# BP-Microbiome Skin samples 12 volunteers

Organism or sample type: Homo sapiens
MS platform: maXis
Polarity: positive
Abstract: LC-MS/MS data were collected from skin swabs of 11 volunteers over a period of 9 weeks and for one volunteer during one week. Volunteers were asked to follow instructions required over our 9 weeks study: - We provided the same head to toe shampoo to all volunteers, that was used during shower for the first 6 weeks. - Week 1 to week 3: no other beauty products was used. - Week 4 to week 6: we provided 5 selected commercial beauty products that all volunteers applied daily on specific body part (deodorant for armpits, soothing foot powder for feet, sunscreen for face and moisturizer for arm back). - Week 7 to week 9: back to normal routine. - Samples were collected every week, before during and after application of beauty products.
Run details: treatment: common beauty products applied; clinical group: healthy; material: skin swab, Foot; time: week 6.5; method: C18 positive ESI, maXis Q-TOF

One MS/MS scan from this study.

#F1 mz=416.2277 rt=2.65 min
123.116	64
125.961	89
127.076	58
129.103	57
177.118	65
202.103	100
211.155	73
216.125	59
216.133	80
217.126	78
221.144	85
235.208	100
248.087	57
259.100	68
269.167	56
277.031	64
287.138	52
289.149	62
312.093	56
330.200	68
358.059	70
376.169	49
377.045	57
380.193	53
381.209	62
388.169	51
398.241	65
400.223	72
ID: Low-mass fragments fit 129.103 C6H13N2O+, 127.076 C7H11O2+. No confident formula. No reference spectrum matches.
